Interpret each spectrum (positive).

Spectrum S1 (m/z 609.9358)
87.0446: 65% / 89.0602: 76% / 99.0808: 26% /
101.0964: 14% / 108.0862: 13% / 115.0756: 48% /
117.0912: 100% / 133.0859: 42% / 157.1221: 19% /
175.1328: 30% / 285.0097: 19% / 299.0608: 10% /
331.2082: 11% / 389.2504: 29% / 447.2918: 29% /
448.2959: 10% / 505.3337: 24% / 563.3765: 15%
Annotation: By mass alone: 115.0756 C6H11O2+, 101.0964 C6H13O+, 99.0808 C6H11O+, 89.0602 C4H9O2+, 87.0446 C4H7O2+. Possible markers: 89.0602 (polyethylene glycol unit). Eluted at 5642 s.

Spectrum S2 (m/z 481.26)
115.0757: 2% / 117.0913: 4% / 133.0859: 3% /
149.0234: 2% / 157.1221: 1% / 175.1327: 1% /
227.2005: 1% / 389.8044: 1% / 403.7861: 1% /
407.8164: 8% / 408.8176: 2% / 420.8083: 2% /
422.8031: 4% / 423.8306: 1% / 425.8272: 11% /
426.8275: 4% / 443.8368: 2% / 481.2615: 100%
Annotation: By mass alone: 117.0913 C6H13O2+, 115.0757 C6H11O2+. Eluted at 5643 s.

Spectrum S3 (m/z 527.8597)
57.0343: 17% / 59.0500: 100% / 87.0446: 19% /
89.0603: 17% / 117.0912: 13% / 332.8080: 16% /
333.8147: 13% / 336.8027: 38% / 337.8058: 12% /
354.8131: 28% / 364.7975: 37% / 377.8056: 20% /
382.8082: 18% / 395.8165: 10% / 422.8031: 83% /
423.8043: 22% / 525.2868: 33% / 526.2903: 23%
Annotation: Reads as inorganic or metal-containing ion. A better scan would help confirm this. Confidence 0.78. Eluted at 5662 s.

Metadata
Source: Theonella swinhoei
Mass spectrometer: Q Exactive
Preparation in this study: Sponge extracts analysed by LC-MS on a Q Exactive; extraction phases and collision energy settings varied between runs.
Project: Theonella swinhoei (white chemotype)
